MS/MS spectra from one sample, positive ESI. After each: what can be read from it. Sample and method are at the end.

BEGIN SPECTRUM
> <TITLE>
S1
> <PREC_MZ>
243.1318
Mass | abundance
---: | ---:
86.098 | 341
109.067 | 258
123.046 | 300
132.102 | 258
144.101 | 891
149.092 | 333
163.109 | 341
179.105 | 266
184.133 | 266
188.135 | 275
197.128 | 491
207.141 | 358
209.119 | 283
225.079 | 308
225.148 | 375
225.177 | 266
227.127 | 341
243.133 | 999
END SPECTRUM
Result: Composition C11H19N2O4+; not identified further. A better scan would help confirm this. Retention time: 2.4 min.

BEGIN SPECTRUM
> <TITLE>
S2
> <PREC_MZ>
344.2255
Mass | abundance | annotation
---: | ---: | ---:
89.059 | 130 | C4H9O2+ (*CCOCCO)
114.102 | 77 | 
133.087 | 104 | C6H13O3+ (*CCOCCOCCO)
158.087 | 70 | 
160.086 | 53 | 
177.114 | 55 | C8H17O4+ (*CCOCCOCCOCCO)
187.106 | 109 | 
207.054 | 63 | 
211.114 | 68 | 
215.107 | 102 | 
221.146 | 63 | 
239.145 | 58 | 
264.168 | 63 | 
283.178 | 58 | C12H27O7+ (*OCCOCCOCCOCCOCCOCCO)
304.674 | 55 | 
327.068 | 60 | 
327.200 | 999 | C14H31O8+ (loss of NH3)
328.206 | 315 | 
END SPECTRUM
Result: [M+NH4]+ of C14H30O8, probably heptaethylene glycol, OCCOCCOCCOCCOCCOCCOCCO. A better scan would help confirm this. Estimated probability 0.85. Retention time: 2.3 min.
Possible structures for C14H30O8 [M+NH4]+ (probability): heptaethylene glycol, OCCOCCOCCOCCOCCOCCOCCO (0.85); none of these (0.15)

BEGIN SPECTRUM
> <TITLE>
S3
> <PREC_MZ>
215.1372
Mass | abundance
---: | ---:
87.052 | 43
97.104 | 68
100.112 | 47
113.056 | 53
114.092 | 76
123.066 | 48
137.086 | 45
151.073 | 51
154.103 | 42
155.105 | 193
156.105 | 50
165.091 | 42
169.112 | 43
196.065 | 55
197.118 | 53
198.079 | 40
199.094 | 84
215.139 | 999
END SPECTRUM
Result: Composition C10H19N2O3+; not identified further. A better scan would help confirm this. Retention time: 2.5 min.

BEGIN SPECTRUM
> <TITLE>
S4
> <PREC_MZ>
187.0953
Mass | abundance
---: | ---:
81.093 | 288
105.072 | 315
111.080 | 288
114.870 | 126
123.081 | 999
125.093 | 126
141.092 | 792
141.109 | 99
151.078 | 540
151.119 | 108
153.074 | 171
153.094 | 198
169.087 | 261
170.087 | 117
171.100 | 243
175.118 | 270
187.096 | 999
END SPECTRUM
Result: Ion C9H15O4+, likely [M+H]+ of C9H14O4; structure open. Retention time: 2.4 min.

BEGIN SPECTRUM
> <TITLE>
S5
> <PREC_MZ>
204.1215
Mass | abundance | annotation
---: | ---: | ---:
81.072 | 74 | C6H9+ (loss of C3H9NO4)
95.085 | 165 | C7H11+ (loss of C2H7NO4)
97.051 | 97 | 
97.067 | 129 | C6H9O+ (loss of C3H9NO3)
123.081 | 91 | C8H11O+ (loss of CH7NO3)
124.074 | 113 | 
141.087 | 94 | 
151.071 | 94 | 
159.100 | 171 | C8H15O3+ (loss of CH3NO)
163.111 | 78 | 
169.068 | 74 | 
169.086 | 381 | C9H13O3+ (loss of H2O + NH3)
170.092 | 110 | 
183.084 | 110 | 
185.088 | 74 | 
187.095 | 999 | C9H15O4+ (loss of NH3)
188.099 | 61 | 
204.124 | 178 | C9H18NO4+ (precursor)
END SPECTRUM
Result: Ion C9H18NO4+, likely [M+NH4]+ of C9H14O4; structure open. A better scan would help confirm this. Estimated probability 0.89. Retention time: 2.4 min.
Possible structures for C9H14O4 [M+NH4]+ (probability): 5-(2-Methylpropyl)tetrahydro-2-oxo-3-furancarboxylic acid, CC(C)CC1CC(C(=O)O)C(=O)O1 (0.11); 5-Butyltetrahydro-2-oxo-3-furancarboxylic acid, CCCCC1CC(C(=O)O)C(=O)O1 (0.04); 3-(Carboxymethyl)-2,2-dimethylcyclobutanecarboxylic acid, CC1(C)C(CC(=O)O)CC1C(=O)O (0.03); 4-butyl-5-oxooxolane-2-carboxylic acid, CCCCC1CC(C(=O)O)OC1=O (0.03); none of these (0.79)

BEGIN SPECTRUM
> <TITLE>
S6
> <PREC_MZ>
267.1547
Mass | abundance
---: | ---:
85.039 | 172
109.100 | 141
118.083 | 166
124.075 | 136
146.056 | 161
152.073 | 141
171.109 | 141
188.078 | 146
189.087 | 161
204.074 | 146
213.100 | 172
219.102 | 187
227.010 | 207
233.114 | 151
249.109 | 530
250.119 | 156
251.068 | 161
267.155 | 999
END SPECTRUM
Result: Low-mass fragments fit 85.039 C3H5N2O+. No confident formula. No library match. Retention time: 2.5 min.

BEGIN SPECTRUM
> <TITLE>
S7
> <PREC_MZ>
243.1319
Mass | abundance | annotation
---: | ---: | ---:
84.037 | 118 | 
86.095 | 173 | C5H12N+ (loss of C6H7NO4)
125.056 | 91 | C2H9N2O4+ (loss of C9H10)
129.066 | 109 | C5H9N2O2+ (loss of C6H10O2)
132.103 | 357 | C6H14NO2+ (loss of C5H5NO2)
135.081 | 103 | C9H11O+ (loss of C2H8N2O3)
147.124 | 91 | 
164.113 | 85 | 
180.068 | 85 | C9H10NO3+ (loss of C2H9NO)
181.082 | 100 | 
197.128 | 808 | C10H17N2O2+ (loss of CH2O2)
198.132 | 230 | 
207.090 | 94 | 
209.112 | 106 | 
225.118 | 115 | 
225.160 | 118 | 
226.135 | 97 | 
243.133 | 999 | C11H19N2O4+ (precursor)
END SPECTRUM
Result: Ion C11H19N2O4+, likely [M+H]+ of C11H18N2O4; structure open. A better scan would help confirm this. Estimated probability 0.83. Retention time: 2.3 min.
Possible structures for C11H18N2O4 [M+H]+ (probability): Pyroglutamylleucine, CC(C)CC(NC(=O)C1CCC(=O)N1)C(=O)O (0.31); PyroglutamylIsoleucine, CCC(C)C(NC(=O)C1CCC(=O)N1)C(=O)O (0.09); 2-[(5-oxopyrrolidine-2-carbonyl)amino]hexanoic acid, CCCCC(NC(=O)C1CCC(=O)N1)C(=O)O (0.03); none of these (0.57)

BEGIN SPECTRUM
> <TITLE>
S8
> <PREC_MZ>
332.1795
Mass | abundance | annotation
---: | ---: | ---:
86.096 | 75 | C5H12N+
102.057 | 53 | C4H8NO2+
116.071 | 92 | C5H10NO2+
143.118 | 308 | C7H15N2O+ (loss of C7H11NO5)
144.119 | 108 | 
159.098 | 79 | 
162.076 | 999 | C6H12NO4+ (loss of C8H14N2O2)
162.111 | 70 | 
170.061 | 74 | C11H8NO+ (loss of C3H18N2O5)
171.112 | 354 | C8H15N2O2+ (loss of C6H11NO4)
172.113 | 82 | C12H14N+ (loss of C2H12N2O6)
173.132 | 65 | C13H17+ (loss of CH9N3O6)
175.131 | 52 | 
219.096 | 53 | C8H15N2O5+ (loss of C6H11NO)
229.109 | 50 | C11H17O5+ (loss of C3H9N3O)
273.178 | 69 | 
275.151 | 71 | C13H23O6+ (loss of CH3N3)
332.182 | 176 | C14H26N3O6+ (precursor)
END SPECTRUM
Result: Best ion formula, uncertain: C14H26N3O6+. A better scan would help confirm this. Estimated probability 0.71. Retention time: 2.4 min.

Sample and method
Species: Homo sapiens
Mass spectrometer: maXis
This injection: method: reverse phase C18, positive ESI, Maxis Impact II; clinical group: healthy; material: skin swab, chest; time: Week 3
Data set: Lululemon clothes study
Tags: clothes, beauty
